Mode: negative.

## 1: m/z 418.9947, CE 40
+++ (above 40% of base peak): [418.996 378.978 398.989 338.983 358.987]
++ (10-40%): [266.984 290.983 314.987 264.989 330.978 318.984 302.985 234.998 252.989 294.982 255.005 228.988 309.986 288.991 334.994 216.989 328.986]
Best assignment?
Likely metal adduct ion. The spectrum may be mixed. Observed at 6.6 min.

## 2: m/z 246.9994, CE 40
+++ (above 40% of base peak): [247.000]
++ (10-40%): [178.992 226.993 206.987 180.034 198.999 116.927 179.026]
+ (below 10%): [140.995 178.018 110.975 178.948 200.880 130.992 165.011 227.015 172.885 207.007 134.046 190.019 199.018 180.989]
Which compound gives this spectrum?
Likely formula C8H3F7O ([M-H]-, ion C8H2F7O-). Observed at 6.6 min.

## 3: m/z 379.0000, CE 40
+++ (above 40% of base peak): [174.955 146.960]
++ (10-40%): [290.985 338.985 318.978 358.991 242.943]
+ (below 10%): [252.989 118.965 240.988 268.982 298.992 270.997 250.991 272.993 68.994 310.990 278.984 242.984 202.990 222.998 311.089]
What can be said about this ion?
Likely inorganic or metal-containing ion. This scan alone may not settle the call. The spectrum may be mixed. Observed at 6.6 min.

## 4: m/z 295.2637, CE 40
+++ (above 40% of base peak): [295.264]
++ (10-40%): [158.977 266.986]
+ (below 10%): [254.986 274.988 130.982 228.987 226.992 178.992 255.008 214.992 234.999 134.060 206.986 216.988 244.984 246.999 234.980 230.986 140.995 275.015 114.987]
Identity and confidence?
Likely formula C19H36O2 ([M-H]-, ion C19H35O2-). The spectrum may be mixed. Observed at 6.6 min.

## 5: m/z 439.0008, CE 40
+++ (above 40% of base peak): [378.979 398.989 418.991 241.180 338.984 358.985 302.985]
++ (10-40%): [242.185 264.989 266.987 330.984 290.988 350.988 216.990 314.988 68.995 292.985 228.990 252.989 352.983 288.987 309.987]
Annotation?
Losses from the precursor: HF to 418.991, C2H4O2 to 378.979. Formula: undetermined. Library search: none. The spectrum may be mixed. Observed at 6.6 min.

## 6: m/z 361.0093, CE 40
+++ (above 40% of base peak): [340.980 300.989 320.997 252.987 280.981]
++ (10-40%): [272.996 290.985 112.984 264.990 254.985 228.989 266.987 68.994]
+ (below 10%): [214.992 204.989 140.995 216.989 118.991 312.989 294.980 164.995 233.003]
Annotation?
Losses from the precursor: C2H4O2 to 300.989. Formula: undetermined. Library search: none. The spectrum may be mixed. Observed at 6.6 min.

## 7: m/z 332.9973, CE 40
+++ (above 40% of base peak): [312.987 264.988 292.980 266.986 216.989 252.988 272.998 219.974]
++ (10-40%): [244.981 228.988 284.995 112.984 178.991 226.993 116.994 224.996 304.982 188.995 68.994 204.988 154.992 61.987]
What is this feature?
Losses from the precursor: HF to 312.987. Formula: undetermined. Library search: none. The spectrum may be mixed. Observed at 6.6 min.

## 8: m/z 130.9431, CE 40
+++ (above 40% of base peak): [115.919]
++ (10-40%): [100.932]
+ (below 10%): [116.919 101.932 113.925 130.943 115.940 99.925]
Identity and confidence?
Likely inorganic or metal-containing ion. Observed at 6.6 min.

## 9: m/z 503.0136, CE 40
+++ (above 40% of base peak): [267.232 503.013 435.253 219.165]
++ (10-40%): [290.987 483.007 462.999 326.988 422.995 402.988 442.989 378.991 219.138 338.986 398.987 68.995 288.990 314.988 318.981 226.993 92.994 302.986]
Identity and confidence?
Formula: undetermined. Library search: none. The spectrum may be mixed. Observed at 6.6 min.

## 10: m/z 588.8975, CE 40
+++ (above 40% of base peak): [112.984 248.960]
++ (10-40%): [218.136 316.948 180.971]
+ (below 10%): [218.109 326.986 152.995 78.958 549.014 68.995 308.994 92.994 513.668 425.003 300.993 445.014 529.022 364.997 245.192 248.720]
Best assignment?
Likely inorganic or metal-containing ion. Observed at 6.7 min.

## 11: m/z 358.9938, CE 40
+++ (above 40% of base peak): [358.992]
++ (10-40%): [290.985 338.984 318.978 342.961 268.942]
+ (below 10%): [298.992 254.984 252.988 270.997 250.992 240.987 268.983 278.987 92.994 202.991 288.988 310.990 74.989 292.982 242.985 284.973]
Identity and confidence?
Losses from the precursor: HF to 338.984, CH4S to 310.990. Formula: undetermined. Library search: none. Observed at 6.7 min.

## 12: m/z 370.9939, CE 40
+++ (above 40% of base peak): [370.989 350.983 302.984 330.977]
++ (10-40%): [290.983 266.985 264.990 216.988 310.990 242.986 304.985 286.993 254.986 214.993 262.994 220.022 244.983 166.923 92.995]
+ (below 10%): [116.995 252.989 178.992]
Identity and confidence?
Losses from the precursor: HF to 350.983. Formula: undetermined. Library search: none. The spectrum may be mixed. Observed at 6.7 min.

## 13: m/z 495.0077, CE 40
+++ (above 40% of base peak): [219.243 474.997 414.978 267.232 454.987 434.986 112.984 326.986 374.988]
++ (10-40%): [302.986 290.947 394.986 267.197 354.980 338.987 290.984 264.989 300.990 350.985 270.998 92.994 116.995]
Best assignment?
Losses from the precursor: HF to 474.997, C2H4O2 to 434.986. Formula: undetermined. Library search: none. The spectrum may be mixed. Observed at 6.7 min.

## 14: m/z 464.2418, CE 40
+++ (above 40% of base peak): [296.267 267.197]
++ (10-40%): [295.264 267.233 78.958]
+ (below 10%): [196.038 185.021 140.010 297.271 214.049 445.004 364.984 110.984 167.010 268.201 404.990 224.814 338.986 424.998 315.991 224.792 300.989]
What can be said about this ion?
Probably PE 16:1, C21H40NO8P, as [M-H]-. The spectrum may be mixed. Observed at 6.7 min.
Peaks:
- 295.264 = C19H35O2- (loss of C2H4NO6P)
- 267.233 = C17H31O2- (loss of C4H8NO6P)
- 267.197 = C16H27O3- (loss of C5H12NO5P)
- 78.958 = O3P-

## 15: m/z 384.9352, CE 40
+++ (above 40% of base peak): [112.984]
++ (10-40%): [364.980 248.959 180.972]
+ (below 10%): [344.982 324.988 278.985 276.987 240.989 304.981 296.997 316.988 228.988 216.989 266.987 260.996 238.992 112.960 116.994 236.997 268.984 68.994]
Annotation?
Probably not a sample metabolite as such: salt cluster ion, C6O6F9Na2-. Observed at 6.7 min.

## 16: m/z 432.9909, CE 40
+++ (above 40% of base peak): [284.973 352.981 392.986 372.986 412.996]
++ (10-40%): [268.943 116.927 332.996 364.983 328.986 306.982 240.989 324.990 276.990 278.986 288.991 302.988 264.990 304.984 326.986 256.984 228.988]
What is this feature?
Likely metal adduct ion. The spectrum may be mixed. Observed at 6.7 min.

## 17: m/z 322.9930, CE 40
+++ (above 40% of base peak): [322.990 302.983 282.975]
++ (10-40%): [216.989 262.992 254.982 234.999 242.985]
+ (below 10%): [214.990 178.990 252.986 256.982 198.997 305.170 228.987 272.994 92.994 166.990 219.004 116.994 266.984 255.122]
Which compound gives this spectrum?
Best ion formula, uncertain: C11H4F5N2O2S-. The spectrum may be mixed. Observed at 6.7 min.
Peaks:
- 322.990 = precursor
- 302.983 = C11H3F4N2O2S- (loss of HF)
- 272.994 = C10H4F3N2O2S- (loss of CF2)
- 256.982 = C7H2F5N2OS- (loss of C4H2O)
- 219.004 = C9H3F4O2- (loss of C2HFN2S)
- 116.994 = C5F3-
- 92.994 = C3F3-

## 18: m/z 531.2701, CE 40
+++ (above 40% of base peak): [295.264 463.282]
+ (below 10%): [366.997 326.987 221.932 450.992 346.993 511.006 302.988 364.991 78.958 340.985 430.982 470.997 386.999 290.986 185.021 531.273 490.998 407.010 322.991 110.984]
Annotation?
Best ion formula, uncertain: C24H45NaO9P-. Another ion of the same compound would help confirm this. The spectrum may be mixed. Observed at 6.7 min.
Peaks:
- 531.273 = precursor
- 295.264 = C19H35O2-

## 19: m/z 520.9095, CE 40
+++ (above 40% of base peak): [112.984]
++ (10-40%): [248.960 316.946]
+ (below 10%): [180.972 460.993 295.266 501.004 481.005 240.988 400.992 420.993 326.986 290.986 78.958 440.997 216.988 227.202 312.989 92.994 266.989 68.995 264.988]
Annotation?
Likely inorganic or metal-containing ion. The spectrum may be mixed. Observed at 6.7 min.

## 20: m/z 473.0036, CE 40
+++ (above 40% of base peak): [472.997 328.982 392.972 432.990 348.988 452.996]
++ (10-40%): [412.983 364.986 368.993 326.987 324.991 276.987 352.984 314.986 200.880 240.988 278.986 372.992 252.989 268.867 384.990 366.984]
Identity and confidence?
Likely metal adduct ion. The spectrum may be mixed. Observed at 6.7 min.

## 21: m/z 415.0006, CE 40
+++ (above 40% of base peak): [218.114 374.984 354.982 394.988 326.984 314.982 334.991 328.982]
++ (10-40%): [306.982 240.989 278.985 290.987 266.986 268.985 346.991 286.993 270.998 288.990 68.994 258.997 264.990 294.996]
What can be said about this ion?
Likely inorganic or metal-containing ion. This scan alone may not settle the call. The spectrum may be mixed. Observed at 6.7 min.

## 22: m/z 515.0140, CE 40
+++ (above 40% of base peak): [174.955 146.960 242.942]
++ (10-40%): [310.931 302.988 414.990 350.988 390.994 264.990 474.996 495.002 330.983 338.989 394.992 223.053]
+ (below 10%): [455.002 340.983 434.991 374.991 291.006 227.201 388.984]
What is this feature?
Likely inorganic or metal-containing ion. This scan alone may not settle the call. The spectrum may be mixed. Observed at 6.7 min.

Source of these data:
Species: Edwardsiella tarda
MS platform: Agilent 6470A
Strain: ATCC 15947
Time: 5 h
Medium: M9 minimal medium
Treatment: exogenous L-arginine
Material: Bacterial cells
Run details: sample source: Wild-type
Study: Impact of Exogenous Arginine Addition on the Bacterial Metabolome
